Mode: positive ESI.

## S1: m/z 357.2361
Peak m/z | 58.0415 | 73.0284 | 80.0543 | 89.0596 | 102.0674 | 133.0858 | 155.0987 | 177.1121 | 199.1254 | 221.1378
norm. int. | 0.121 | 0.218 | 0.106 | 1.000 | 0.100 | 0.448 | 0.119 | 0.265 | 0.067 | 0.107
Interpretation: Low-mass fragments fit 133.0858 C6H13O3+, 89.0596 C4H9O2+, 73.0284 C3H5O2+. Commonly read as 133.0858 (polyethylene glycol unit), 89.0596 (polyethylene glycol unit), though other structures fit. Observed at 4.5 min.

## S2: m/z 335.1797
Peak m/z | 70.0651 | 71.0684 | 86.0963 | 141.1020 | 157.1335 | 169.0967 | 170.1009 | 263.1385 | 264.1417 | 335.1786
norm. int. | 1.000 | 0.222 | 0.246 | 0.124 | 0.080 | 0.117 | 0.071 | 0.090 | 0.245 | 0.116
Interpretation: [M+H]+ of C17H23N3O4; a weak lead is Ala-Pro-Phe, CC(N)C(=O)N1CCCC1C(=O)NC(Cc1ccccc1)C(=O)O or something close to it. The selected precursor is its M+1 isotope peak. Confidence 0.50. Observed at 3.8 min.

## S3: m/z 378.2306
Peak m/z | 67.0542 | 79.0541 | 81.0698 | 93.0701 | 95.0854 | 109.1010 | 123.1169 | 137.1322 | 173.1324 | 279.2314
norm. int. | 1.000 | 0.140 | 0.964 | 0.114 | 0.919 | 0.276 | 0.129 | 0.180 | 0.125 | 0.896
ann | C5H7+ | C6H7+ | C6H9+ | C7H9+ | C7H11+ | C8H13+ | C9H15+ | C10H17+ | C13H17+ | C18H31O2+ (loss of H5NO3S)
Interpretation: C18H36NO5S+; most likely C18H32O5S as [M+NH4]+. No structure assigned. Confidence 0.80. Observed at 6.5 min.

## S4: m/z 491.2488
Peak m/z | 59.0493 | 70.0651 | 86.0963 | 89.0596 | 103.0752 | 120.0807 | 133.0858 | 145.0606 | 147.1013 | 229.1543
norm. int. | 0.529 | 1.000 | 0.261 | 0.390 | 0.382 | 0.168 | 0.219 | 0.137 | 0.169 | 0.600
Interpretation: Low-mass fragments fit 147.1013 C7H15O3+, 145.0606 C5H9N2O3+, 133.0858 C6H13O3+, 120.0807 C8H10N+, 103.0752 C5H11O2+, 89.0596 C4H9O2+, 86.0963 C5H12N+, 70.0651 C4H8N+, 59.0493 C3H7O+. Commonly read as 133.0858 (polyethylene glycol unit), 120.0807 (phenylalanine immonium), 89.0596 (polyethylene glycol unit), though other structures fit. Observed at 4.5 min.

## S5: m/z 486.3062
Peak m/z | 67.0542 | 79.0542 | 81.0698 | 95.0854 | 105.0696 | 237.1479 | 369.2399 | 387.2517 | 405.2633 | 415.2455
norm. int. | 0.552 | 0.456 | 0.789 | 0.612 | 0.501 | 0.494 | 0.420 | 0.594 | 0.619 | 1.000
ann | C5H7+ | C6H7+ | C6H9+ | C7H11+ | C8H9+ | C14H21O3+ | - | C24H35O4+ (loss of CH9NO4) | C24H37O5+ (loss of CH7NO3) | -
Interpretation: C25H44NO8+; most likely C25H40O8 as [M+NH4]+. No structure assigned. Confidence 0.93. Observed at 6.1 min.

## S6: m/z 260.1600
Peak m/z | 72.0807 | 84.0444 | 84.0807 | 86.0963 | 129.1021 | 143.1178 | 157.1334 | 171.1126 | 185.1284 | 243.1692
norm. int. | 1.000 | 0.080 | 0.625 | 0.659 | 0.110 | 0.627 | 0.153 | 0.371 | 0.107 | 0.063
ann | C4H10N+ (loss of C7H12N2O4) | C4H6NO+ (loss of C7H16N2O3) | C5H10N+ (loss of C6H12N2O4) | C5H12N+ (loss of C6H10N2O4) | C6H13N2O+ (loss of C5H9NO3) | C7H15N2O+ (loss of C4H7NO3) | C8H17N2O+ (loss of C3H5NO3) | C8H15N2O2+ (loss of C3H7NO2) | C9H17N2O2+ (loss of C2H5NO2) | -
Interpretation: [M+H]+ of C11H21N3O4; a weak lead is Val-Ala-Ala, CC(NC(=O)C(C)NC(=O)C(N)C(C)C)C(=O)O or something close to it. Class: Polypeptides. Confidence 0.67. Observed at 1.3 min.
Chance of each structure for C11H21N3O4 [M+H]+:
- 0.67 Val-Ala-Ala, CC(NC(=O)C(C)NC(=O)C(N)C(C)C)C(=O)O
- 0.33 something else

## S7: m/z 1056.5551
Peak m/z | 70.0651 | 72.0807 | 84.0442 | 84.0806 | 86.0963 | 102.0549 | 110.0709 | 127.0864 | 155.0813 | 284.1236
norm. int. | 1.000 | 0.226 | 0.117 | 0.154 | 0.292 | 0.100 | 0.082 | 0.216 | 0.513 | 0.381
ann | C4H8N+ | C4H10N+ | C4H6NO+ | C5H10N+ | C5H12N+ | C4H8NO2+ | C5H8N3+ | C6H11N2O+ | C7H11N2O2+ | C12H18N3O5+
Interpretation: Best ion formula, uncertain: C46H78N11O17+. Confidence 0.60. Observed at 4.6 min.

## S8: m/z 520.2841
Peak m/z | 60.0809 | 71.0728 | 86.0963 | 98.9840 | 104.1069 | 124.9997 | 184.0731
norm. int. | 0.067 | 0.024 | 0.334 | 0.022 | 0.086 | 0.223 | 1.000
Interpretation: Low-mass fragments fit 104.1069 C5H14NO+, 86.0963 C5H12N+, 60.0809 C3H10N+. Observed at 7.3 min.

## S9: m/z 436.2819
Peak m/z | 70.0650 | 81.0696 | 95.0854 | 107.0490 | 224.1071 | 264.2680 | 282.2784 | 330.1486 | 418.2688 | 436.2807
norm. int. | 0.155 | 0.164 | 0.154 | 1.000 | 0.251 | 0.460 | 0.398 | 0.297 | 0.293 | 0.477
ann | C4H8N+ | C6H9+ | C7H11+ | C7H7O+ | - | C18H34N+ (loss of C3H9O6P) | C18H36NO+ (loss of C3H7O5P) | - | - | C21H43NO6P+ precursor
Interpretation: Best ion formula, uncertain: C21H43NO6P+. This ion alone may not settle the call. Confidence 0.74. Observed at 7.3 min.

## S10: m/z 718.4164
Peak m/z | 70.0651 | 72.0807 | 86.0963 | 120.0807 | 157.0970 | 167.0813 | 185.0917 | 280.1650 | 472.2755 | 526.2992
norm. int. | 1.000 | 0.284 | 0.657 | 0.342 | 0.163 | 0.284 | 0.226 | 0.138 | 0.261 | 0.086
ann | C4H8N+ | C4H10N+ | C5H12N+ | C8H10N+ | C7H13N2O2+ | C8H11N2O2+ | C8H13N2O3+ | C14H22N3O3+ | C21H38N5O7+ | -
Interpretation: C35H56N7O9+; most likely C35H55N7O9 as [M+H]+. No structure assigned. Confidence 0.73. Observed at 4.5 min.

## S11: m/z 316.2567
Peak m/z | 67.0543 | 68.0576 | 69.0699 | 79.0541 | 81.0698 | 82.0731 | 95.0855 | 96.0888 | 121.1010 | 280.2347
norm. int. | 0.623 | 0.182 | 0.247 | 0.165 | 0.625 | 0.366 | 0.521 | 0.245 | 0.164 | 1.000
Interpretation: Best ion formula, uncertain: C18H35O4+. The selected precursor is its M+1 isotope peak. Confidence 0.72. Observed at 6.0 min.

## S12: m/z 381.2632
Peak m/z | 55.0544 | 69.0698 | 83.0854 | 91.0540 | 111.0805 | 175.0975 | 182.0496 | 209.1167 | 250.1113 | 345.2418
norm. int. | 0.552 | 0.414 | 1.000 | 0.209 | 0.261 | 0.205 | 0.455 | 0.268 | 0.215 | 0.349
ann | C4H7+ | C5H9+ | C6H11+ | C7H7+ | C7H11O+ | - | - | C12H17O3+ (loss of C10H20O2) | - | C22H33O3+ (loss of 2 H2O)
Interpretation: Best ion formula, uncertain: C22H37O5+. Confidence 0.71. Observed at 5.6 min.
Chance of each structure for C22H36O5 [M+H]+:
- 0.12 Limaprost, CCCCC(C)CC(O)C=CC1C(O)CC(=O)C1CCCCC=CC(=O)O
- 0.88 something else

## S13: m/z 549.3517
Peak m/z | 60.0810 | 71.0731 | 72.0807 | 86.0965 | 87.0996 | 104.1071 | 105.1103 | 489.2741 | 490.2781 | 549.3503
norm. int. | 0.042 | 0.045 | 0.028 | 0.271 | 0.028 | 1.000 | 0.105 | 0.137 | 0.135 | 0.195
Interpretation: Precursor loses C3H9N to 490.2781. Low-mass fragments fit 104.1071 C5H14NO+, 86.0965 C5H12N+. Commonly read as 104.1071 (choline), though other structures fit. Observed at 8.5 min.

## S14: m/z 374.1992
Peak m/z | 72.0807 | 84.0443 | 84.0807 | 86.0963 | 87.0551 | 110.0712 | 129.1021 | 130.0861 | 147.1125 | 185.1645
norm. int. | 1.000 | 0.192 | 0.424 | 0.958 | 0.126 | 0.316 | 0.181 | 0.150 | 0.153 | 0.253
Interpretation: Low-mass fragments fit 147.1125 C6H15N2O2+, 130.0861 C6H12NO2+, 129.1021 C6H13N2O+, 110.0712 C5H8N3+, 87.0551 C3H7N2O+, 86.0963 C5H12N+, 84.0807 C5H10N+, 84.0443 C4H6NO+, 72.0807 C4H10N+. Commonly read as 110.0712 (histidine immonium), 86.0963 (leucine or isoleucine immonium), 84.0807 (lysine or pipecolate immonium), though other structures fit. Observed at 2.7 min.

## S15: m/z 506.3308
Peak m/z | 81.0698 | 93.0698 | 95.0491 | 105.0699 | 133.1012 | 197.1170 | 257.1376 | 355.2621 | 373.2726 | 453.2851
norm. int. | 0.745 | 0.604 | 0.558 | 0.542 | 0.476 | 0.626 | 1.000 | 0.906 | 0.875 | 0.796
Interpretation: Ranked ion formulas (unconfirmed): C25H48NO9+, score 0.36. Low-mass fragments fit 133.1012 C10H13+, 105.0699 C8H9+, 95.0491 C6H7O+, 93.0698 C7H9+, 81.0698 C6H9+. Observed at 5.5 min.

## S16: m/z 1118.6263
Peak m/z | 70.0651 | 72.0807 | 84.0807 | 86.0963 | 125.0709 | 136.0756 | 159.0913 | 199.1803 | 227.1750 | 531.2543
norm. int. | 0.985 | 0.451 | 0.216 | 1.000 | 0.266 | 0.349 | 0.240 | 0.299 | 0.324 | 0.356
ann | C4H8N+ | C4H10N+ | C5H10N+ | C5H12N+ | C6H9N2O+ | C8H10NO+ | C10H11N2+ | C11H23N2O+ | C12H23N2O2+ | -
Interpretation: C56H84N11O13+; most likely C56H83N11O13 as [M+H]+. No structure assigned. Class: Polypeptides. Confidence 0.72. Observed at 4.9 min.
Chance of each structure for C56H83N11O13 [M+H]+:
- 0.16 CC(C)CC(N)C(=O)NC(CC(C)C)C(=O)NC(C(=O)NC(C(=O)NC(Cc1ccc(O)cc1)C(=O)N1CCCC1C(=O)NC(Cc1c[nH]c2ccccc12)C(=O)NC(C(=O)NC(CCC(N)=O)C(=O)O)C(C)O)C(C)C)C(C)C (in silico)
- 0.84 something else

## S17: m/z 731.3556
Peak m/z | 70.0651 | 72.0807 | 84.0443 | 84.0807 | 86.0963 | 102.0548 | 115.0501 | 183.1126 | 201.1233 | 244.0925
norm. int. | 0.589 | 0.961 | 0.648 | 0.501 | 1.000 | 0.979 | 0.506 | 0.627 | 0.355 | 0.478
ann | C4H8N+ | C4H10N+ | C4H6NO+ | C5H10N+ | C5H12N+ | C4H8NO2+ | C4H7N2O2+ | C9H15N2O2+ | C9H17N2O3+ | C9H14N3O5+
Interpretation: Best ion formula, uncertain: C30H51N8O13+. Confidence 0.61. Observed at 3.6 min.

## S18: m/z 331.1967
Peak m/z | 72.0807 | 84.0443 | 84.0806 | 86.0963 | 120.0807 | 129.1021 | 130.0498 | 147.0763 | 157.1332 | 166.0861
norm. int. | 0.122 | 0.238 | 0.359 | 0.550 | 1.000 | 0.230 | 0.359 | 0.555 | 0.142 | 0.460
ann | C4H10N+ | C4H6NO+ | C5H10N+ | C5H12N+ | C8H10N+ | C6H13N2O+ | C5H8NO3+ | C5H11N2O3+ (loss of C9H16N2O2) | C8H17N2O+ (loss of C6H10N2O4) | C9H12NO2+ (loss of C5H15N3O3)
Interpretation: C14H27N4O5+; most likely C14H26N4O5 as [M+H]+. No structure assigned. A better scan would help confirm this. Confidence 0.84. Observed at 1.5 min.
Chance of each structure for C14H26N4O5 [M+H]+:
- 0.08 Ala-Leu-Gln, CC(C)CC(NC(=O)C(C)N)C(=O)NC(CCC(N)=O)C(=O)O
- 0.04 Ile-Ala-Gln, CCC(C)C(N)C(=O)NC(C)C(=O)NC(CCC(N)=O)C(=O)O
- 0.04 Leu-Ala-Gln, CC(C)CC(N)C(=O)NC(C)C(=O)NC(CCC(N)=O)C(=O)O
- 0.04 Ala-Ile-Gln, CCC(C)C(NC(=O)C(C)N)C(=O)NC(CCC(N)=O)C(=O)O
- 0.80 something else

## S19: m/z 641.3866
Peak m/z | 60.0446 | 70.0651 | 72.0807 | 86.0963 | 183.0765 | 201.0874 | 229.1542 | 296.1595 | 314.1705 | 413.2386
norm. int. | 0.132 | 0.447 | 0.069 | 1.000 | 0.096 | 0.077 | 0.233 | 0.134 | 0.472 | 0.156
ann | C2H6NO+ | C4H8N+ | C4H10N+ | C5H12N+ | C8H11N2O3+ | - | C11H21N2O3+ | C14H22N3O4+ | C14H24N3O5+ | C19H33N4O6+
Interpretation: C30H53N6O9+; most likely C30H52N6O9 as [M+H]+. No structure assigned. Confidence 0.80. Observed at 5.1 min.

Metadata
Species: Mus musculus
Instrument: Q Exactive
Project: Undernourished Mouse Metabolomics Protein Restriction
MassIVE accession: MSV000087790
